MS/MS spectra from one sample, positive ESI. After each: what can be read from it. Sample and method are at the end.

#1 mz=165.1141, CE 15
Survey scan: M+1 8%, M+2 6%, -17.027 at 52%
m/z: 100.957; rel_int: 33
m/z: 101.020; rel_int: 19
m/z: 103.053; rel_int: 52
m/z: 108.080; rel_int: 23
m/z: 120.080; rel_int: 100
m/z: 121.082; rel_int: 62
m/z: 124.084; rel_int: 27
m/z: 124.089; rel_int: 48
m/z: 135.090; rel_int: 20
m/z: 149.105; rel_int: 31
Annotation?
Composition C8H13N4+; not identified further. A better scan would help confirm this. Much of the strong signal is not assigned to this ion. Retention time: 13.4 min.

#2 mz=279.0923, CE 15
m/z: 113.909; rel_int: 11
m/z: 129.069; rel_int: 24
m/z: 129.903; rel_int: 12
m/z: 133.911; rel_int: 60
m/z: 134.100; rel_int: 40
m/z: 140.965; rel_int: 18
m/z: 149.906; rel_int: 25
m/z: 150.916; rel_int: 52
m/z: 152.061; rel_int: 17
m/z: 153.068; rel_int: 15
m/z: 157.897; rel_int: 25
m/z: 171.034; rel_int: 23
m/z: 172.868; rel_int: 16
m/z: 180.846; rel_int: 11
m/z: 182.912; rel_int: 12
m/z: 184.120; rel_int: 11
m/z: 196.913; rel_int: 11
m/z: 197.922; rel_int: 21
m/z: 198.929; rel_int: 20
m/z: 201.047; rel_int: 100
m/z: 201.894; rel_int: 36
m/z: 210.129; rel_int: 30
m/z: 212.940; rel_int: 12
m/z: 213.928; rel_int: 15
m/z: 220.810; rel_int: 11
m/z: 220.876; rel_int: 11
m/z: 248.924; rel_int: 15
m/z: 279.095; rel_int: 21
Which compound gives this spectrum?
Ion formula probably C18H16OP+. A better scan would help confirm this. Much of the strong signal is not assigned to this ion. The spectrum may be mixed. Retention time: 14.3 min.

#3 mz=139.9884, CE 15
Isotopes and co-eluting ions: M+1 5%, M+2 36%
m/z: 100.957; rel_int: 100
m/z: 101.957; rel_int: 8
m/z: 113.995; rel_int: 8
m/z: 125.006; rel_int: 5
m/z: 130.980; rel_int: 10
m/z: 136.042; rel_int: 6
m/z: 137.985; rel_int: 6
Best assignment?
Likely inorganic or metal-containing ion. A better scan would help confirm this. Estimated probability 0.78. Retention time: 13.4 min.

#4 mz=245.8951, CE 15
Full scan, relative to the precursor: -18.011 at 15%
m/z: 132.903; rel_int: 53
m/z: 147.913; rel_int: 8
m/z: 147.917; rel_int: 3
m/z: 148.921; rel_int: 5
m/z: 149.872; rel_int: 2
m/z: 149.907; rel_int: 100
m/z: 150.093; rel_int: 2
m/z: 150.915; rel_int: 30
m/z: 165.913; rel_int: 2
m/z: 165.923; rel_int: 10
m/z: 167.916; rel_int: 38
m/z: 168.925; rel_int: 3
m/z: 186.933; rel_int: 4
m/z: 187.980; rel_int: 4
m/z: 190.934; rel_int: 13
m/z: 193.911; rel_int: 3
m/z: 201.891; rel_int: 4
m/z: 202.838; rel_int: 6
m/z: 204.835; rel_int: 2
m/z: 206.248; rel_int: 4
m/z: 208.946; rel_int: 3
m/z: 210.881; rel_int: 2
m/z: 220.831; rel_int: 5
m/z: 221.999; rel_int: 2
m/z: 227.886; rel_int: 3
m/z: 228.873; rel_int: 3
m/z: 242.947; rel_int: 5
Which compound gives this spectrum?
Likely inorganic or metal-containing ion. Estimated probability 0.80. Retention time: 13.8 min.

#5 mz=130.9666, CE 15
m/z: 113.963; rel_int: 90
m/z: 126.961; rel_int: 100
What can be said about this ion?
Likely inorganic or metal-containing ion. A better scan would help confirm this. Estimated probability 0.78. The spectrum may be mixed. Retention time: 13.7 min.

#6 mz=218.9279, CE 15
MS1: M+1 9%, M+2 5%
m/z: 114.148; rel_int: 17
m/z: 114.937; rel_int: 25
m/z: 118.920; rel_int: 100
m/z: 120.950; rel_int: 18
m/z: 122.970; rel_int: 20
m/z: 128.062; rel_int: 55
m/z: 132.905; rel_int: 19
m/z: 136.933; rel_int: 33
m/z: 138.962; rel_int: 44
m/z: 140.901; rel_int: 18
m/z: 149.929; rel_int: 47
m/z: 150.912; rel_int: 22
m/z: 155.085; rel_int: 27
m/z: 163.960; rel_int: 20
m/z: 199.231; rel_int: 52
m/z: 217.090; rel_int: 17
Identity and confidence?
Neutral losses: HPO3 to 138.962, H3PO4 to 120.950. Formula: undetermined. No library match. Retention time: 14.0 min.

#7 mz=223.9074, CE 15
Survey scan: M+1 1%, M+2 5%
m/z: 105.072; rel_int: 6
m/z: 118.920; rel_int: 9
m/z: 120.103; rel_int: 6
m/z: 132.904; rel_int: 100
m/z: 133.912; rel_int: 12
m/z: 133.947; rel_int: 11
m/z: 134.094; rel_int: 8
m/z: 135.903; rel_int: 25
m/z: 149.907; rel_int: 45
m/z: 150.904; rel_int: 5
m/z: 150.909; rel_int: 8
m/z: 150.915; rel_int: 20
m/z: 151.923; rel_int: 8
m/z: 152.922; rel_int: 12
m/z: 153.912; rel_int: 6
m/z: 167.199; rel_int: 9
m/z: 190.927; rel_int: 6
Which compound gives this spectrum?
Likely inorganic or metal-containing ion. A better scan would help confirm this. Estimated probability 0.77. Retention time: 14.1 min.

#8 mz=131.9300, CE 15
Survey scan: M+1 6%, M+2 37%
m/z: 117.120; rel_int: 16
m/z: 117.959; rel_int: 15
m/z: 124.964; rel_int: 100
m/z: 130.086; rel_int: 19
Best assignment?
Likely inorganic or metal-containing ion. A better scan would help confirm this. Estimated probability 0.78. Retention time: 13.6 min.

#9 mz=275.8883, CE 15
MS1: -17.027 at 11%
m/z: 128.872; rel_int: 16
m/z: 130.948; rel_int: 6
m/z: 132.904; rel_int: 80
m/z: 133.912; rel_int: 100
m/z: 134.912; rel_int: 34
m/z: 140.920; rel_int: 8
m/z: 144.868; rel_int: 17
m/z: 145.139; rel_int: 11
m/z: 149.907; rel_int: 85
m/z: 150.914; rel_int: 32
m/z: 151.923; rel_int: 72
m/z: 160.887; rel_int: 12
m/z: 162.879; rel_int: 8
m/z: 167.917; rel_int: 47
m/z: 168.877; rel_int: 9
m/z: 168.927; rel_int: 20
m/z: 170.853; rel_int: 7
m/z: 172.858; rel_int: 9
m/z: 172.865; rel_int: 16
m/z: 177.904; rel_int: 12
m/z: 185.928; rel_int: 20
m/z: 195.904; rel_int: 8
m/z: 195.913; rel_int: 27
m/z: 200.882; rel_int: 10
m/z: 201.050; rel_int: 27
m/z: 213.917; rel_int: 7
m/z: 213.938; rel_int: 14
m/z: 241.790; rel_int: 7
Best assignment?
Likely inorganic or metal-containing ion. Estimated probability 0.80. Retention time: 13.9 min.

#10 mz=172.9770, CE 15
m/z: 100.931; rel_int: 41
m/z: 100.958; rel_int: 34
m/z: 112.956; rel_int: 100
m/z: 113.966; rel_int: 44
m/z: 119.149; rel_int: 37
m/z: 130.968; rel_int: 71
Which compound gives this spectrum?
Likely inorganic or metal-containing ion. Estimated probability 0.80. The spectrum may be mixed. Retention time: 13.8 min.

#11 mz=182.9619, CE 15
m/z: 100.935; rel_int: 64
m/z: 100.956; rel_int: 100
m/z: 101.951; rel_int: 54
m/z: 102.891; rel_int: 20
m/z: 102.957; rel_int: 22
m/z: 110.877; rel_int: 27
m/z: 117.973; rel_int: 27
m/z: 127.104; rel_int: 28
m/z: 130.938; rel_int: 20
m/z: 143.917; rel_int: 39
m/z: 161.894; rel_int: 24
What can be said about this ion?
Likely inorganic or metal-containing ion. A better scan would help confirm this. Estimated probability 0.78. Retention time: 13.5 min.

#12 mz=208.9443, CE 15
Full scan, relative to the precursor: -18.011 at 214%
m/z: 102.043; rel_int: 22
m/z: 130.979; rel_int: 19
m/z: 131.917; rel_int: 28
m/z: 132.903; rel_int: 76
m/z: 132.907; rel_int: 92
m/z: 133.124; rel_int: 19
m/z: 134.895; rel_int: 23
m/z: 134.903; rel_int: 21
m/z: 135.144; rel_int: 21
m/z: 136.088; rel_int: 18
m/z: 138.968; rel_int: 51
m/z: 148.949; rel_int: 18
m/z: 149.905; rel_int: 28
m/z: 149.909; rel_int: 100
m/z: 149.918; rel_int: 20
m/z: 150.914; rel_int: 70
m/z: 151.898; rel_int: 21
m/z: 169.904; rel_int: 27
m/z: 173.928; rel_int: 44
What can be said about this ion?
Likely inorganic or metal-containing ion. A better scan would help confirm this. Estimated probability 0.78. Retention time: 14.2 min.

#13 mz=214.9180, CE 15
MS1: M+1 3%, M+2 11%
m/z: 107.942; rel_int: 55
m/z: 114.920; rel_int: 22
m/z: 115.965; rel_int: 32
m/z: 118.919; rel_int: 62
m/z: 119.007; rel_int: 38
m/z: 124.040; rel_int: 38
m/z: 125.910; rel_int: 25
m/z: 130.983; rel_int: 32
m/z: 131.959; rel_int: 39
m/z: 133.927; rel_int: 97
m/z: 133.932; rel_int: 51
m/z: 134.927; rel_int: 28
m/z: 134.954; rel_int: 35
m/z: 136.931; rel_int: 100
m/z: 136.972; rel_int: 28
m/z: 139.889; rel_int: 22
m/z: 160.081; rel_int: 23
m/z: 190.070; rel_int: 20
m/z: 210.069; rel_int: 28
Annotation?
Likely inorganic or metal-containing ion. A better scan would help confirm this. Estimated probability 0.78. Retention time: 13.5 min.

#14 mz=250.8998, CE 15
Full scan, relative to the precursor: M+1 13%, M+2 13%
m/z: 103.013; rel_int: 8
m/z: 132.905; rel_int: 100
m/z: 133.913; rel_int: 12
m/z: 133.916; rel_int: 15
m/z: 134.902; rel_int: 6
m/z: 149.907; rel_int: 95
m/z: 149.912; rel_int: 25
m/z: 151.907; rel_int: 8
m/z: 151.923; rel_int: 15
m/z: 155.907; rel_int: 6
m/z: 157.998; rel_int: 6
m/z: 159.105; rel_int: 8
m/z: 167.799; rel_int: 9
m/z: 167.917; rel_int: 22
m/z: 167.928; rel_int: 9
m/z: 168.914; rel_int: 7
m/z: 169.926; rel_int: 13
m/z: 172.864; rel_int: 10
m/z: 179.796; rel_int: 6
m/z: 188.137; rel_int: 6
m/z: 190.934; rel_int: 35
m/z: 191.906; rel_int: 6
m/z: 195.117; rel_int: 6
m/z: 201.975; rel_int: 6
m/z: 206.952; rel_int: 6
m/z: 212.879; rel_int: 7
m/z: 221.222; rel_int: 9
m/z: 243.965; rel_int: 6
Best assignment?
Likely inorganic or metal-containing ion. A better scan would help confirm this. Estimated probability 0.78. Retention time: 14.3 min.

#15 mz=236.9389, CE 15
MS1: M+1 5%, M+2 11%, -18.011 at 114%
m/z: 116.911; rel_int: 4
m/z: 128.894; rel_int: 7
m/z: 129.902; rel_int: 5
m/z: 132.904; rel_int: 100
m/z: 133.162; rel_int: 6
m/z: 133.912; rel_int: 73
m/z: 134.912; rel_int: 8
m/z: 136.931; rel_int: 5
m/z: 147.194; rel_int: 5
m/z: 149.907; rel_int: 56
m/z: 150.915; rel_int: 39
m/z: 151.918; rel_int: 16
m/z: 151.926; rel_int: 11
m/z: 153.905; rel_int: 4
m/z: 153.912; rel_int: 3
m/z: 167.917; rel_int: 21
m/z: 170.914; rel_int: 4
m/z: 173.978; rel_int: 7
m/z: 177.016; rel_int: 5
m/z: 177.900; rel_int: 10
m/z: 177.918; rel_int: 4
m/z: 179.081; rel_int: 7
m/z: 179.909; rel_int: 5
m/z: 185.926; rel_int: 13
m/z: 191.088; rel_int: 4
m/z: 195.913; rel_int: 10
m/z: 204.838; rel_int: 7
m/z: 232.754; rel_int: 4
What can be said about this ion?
Likely inorganic or metal-containing ion. Estimated probability 0.80. Retention time: 14.2 min.

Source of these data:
MS platform: Waters SYNAPT G2-S
